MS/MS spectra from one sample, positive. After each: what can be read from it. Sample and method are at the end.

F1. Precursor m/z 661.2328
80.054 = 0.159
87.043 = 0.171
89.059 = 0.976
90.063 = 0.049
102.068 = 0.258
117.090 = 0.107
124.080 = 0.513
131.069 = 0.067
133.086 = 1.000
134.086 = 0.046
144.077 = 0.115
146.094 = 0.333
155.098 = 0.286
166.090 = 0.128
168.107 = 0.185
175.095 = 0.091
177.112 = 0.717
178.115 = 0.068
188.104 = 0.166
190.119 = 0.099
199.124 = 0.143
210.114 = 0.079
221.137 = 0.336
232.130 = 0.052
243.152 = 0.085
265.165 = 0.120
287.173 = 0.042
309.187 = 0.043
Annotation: By mass alone: 89.059 C4H9O2+, 87.043 C4H7O2+. Commonly read as 89.059 (polyethylene glycol unit), though other structures fit. RT 4.6 min.

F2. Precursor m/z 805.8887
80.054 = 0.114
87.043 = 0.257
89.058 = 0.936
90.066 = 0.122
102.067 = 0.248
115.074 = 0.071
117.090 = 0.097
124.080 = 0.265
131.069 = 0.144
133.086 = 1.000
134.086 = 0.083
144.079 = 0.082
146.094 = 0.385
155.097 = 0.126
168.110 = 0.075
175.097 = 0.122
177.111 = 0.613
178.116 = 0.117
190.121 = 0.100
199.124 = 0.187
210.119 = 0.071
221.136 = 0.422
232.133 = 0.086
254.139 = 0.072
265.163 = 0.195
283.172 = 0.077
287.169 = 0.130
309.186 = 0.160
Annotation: By mass alone: 89.058 C4H9O2+, 87.043 C4H7O2+. Commonly read as 89.058 (polyethylene glycol unit), though other structures fit. RT 4.6 min.

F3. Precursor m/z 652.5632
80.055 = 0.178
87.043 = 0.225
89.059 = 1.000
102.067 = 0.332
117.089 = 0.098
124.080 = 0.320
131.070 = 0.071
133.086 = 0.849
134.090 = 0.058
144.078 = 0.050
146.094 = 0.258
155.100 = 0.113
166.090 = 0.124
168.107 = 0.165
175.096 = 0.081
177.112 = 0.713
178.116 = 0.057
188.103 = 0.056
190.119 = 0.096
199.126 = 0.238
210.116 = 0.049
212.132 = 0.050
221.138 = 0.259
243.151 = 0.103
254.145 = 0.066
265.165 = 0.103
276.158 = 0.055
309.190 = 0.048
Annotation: By mass alone: 89.059 C4H9O2+, 87.043 C4H7O2+. Commonly read as 89.059 (polyethylene glycol unit), though other structures fit. RT 4.6 min.

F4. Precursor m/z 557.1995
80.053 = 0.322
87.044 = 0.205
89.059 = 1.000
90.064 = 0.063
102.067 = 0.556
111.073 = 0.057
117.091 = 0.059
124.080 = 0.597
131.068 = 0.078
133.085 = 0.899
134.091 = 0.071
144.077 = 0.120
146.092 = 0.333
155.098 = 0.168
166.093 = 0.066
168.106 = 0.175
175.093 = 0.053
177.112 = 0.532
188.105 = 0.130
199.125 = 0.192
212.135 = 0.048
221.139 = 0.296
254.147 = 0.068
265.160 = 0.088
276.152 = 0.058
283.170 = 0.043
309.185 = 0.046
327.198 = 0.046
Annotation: By mass alone: 89.059 C4H9O2+, 87.044 C4H7O2+. Commonly read as 89.059 (polyethylene glycol unit), though other structures fit. RT 4.6 min.

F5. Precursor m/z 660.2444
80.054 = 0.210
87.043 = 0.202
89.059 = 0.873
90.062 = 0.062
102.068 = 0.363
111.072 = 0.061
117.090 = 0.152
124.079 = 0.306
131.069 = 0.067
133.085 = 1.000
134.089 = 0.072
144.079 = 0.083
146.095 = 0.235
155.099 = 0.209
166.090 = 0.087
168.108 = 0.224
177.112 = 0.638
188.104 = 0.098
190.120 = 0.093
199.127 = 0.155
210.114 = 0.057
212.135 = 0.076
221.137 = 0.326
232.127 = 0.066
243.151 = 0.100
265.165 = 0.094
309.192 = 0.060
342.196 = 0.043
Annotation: By mass alone: 89.059 C4H9O2+, 87.043 C4H7O2+. Commonly read as 89.059 (polyethylene glycol unit), though other structures fit. RT 4.6 min.

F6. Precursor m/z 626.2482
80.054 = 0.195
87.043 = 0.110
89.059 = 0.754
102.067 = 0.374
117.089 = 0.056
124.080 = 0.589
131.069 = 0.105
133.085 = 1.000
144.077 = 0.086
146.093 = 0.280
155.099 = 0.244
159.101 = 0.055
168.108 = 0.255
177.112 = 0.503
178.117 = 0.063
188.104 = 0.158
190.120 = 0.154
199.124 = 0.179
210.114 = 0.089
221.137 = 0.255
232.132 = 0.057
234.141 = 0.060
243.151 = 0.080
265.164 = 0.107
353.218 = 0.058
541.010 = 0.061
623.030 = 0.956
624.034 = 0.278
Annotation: By mass alone: 89.059 C4H9O2+, 87.043 C4H7O2+. Commonly read as 89.059 (polyethylene glycol unit), though other structures fit. RT 4.6 min.

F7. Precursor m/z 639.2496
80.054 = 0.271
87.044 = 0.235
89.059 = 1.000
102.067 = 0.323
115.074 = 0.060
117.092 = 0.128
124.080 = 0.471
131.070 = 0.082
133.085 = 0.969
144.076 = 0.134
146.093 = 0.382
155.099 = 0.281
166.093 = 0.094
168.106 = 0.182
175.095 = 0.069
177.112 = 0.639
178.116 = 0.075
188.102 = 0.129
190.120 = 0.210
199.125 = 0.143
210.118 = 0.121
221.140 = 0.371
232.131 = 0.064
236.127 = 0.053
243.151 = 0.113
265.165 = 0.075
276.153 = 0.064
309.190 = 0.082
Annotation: By mass alone: 144.076 C5H10N3O2+, 117.092 C6H13O2+, 89.059 C4H9O2+, 87.044 C4H7O2+. Commonly read as 89.059 (polyethylene glycol unit), though other structures fit. RT 4.6 min.

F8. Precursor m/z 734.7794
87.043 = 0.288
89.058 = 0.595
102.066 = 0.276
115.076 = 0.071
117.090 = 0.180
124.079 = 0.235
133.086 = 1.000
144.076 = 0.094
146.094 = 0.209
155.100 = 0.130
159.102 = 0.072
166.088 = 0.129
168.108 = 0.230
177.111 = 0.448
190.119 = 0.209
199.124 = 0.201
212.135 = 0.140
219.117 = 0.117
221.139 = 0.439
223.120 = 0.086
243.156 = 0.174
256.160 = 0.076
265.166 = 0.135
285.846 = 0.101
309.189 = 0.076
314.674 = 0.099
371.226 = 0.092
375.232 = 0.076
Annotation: By mass alone: 159.102 C8H15O3+, 144.076 C5H10N3O2+, 115.076 C6H11O2+. RT 4.6 min.

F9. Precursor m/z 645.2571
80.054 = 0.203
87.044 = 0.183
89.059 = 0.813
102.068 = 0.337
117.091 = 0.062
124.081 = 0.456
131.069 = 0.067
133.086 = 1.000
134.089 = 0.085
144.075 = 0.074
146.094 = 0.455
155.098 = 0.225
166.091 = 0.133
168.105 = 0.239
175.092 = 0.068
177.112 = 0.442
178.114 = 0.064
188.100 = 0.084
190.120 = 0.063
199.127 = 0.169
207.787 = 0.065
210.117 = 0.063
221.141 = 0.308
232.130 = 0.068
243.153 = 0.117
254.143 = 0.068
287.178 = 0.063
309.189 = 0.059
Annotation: By mass alone: 89.059 C4H9O2+, 87.044 C4H7O2+. Commonly read as 89.059 (polyethylene glycol unit), though other structures fit. RT 4.7 min.

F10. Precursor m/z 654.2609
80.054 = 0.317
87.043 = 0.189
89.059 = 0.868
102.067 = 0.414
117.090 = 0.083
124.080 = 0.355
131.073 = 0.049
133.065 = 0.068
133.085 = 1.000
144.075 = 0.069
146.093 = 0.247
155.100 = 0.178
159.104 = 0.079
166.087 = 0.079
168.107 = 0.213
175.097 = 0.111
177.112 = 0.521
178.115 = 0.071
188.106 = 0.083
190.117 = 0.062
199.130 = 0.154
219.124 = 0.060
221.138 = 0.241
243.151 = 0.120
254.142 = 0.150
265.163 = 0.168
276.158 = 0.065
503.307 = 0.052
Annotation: By mass alone: 89.059 C4H9O2+, 87.043 C4H7O2+. Commonly read as 89.059 (polyethylene glycol unit), though other structures fit. RT 4.7 min.

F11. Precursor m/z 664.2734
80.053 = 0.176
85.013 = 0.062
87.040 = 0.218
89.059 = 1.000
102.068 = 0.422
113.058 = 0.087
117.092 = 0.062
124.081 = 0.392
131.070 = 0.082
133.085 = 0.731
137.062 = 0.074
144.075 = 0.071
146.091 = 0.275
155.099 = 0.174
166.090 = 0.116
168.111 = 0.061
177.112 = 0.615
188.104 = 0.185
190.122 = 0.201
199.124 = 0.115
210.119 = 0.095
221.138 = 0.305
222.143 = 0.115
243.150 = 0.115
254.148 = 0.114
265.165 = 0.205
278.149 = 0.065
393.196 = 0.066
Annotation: By mass alone: 146.091 C5H12N3O2+, 144.075 C5H10N3O2+, 131.070 C6H11O3+, 117.092 C6H13O2+, 89.059 C4H9O2+. Commonly read as 89.059 (polyethylene glycol unit), though other structures fit. RT 4.7 min.

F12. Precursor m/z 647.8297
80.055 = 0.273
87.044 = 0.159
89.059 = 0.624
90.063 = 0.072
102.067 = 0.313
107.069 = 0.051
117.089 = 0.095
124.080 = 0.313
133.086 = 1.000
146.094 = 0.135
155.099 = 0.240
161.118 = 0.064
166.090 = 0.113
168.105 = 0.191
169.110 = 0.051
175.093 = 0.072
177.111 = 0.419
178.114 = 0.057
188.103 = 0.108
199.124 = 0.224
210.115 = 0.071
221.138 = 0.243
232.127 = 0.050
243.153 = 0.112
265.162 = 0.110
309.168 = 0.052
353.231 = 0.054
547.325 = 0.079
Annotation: By mass alone: 161.118 C8H17O3+, 89.059 C4H9O2+, 87.044 C4H7O2+. Commonly read as 89.059 (polyethylene glycol unit), though other structures fit. RT 4.7 min.

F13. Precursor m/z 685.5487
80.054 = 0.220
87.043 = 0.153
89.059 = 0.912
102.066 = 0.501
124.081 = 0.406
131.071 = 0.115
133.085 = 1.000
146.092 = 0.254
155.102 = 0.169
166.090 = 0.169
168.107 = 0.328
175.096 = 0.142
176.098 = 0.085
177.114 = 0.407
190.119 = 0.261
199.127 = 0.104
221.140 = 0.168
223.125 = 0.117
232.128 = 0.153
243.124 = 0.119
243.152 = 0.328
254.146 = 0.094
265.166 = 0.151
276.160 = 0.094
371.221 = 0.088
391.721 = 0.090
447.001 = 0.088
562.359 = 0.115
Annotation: By mass alone: 131.071 C6H11O3+, 89.059 C4H9O2+, 87.043 C4H7O2+. Commonly read as 89.059 (polyethylene glycol unit), though other structures fit. RT 4.7 min.

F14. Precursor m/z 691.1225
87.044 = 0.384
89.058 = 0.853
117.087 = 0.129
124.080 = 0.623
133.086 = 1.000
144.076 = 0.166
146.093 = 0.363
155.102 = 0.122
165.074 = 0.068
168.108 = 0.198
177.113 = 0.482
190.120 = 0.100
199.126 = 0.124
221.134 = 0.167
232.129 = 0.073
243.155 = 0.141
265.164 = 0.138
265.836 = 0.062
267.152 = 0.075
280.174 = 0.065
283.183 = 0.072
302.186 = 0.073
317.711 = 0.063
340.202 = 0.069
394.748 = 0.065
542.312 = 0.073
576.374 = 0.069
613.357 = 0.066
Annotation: By mass alone: 144.076 C5H10N3O2+, 87.044 C4H7O2+. RT 4.7 min.

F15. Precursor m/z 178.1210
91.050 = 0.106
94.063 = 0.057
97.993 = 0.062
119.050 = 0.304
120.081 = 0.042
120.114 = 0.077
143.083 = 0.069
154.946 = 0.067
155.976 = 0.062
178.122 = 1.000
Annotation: Precursor loses H2O + NH3 to 143.083. By mass alone: 120.081 C8H10N+. RT 4.7 min.

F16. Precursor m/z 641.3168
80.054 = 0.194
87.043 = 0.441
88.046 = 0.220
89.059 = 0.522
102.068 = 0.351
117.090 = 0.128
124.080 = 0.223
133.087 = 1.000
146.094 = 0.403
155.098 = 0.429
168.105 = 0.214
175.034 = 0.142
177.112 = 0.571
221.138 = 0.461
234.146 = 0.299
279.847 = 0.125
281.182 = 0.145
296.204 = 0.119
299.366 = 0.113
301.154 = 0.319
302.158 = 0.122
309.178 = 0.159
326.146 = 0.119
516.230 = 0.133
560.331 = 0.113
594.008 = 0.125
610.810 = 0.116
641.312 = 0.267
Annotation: By mass alone: 89.059 C4H9O2+, 87.043 C4H7O2+. Commonly read as 89.059 (polyethylene glycol unit), though other structures fit. RT 4.7 min.

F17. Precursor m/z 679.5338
87.044 = 0.221 C4H7O2+
89.059 = 0.904
102.062 = 0.273
113.848 = 0.091
121.060 = 0.096
124.082 = 0.237
125.085 = 0.091
133.085 = 1.000
146.094 = 0.219
155.102 = 0.178
160.110 = 0.100
166.093 = 0.148
168.105 = 0.232
175.100 = 0.087
177.109 = 0.435
190.118 = 0.100
199.129 = 0.248
212.135 = 0.118
221.136 = 0.447
222.141 = 0.098
232.125 = 0.134 C18H16+•
238.156 = 0.084
264.843 = 0.107
275.148 = 0.093 C13H23O6+
474.313 = 0.098
483.226 = 0.087
527.784 = 0.087
624.398 = 0.087
Annotation: Best ion formula, uncertain: C37H75O10+. (p = 0.84). RT 4.7 min.

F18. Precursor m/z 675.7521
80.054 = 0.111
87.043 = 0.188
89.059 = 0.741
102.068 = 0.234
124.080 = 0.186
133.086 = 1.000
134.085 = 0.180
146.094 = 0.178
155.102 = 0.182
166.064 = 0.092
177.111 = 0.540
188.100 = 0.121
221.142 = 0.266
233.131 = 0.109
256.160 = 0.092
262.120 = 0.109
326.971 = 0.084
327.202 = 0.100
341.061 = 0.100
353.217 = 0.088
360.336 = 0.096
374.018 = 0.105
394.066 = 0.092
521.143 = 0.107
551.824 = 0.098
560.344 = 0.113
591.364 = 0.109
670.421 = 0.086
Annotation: By mass alone: 89.059 C4H9O2+. Commonly read as 89.059 (polyethylene glycol unit), though other structures fit. RT 4.7 min.

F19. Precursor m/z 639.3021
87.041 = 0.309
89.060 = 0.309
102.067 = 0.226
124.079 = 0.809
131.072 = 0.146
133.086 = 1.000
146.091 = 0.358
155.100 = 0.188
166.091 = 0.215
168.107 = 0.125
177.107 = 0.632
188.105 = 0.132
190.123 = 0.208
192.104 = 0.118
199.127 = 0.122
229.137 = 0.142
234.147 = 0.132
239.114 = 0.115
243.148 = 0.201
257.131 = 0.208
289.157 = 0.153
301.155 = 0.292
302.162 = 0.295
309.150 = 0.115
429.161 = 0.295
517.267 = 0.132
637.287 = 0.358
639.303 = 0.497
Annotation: By mass alone: 146.091 C5H12N3O2+, 89.060 C4H9O2+. Commonly read as 89.060 (polyethylene glycol unit), though other structures fit. RT 4.8 min.

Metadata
Sample origin: Homo sapiens
Instrument: maXis
Study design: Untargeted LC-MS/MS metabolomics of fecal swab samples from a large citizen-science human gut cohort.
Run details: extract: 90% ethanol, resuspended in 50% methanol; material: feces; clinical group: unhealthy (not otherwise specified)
Project: AmericanGut3K dataset
Tags: Fecal
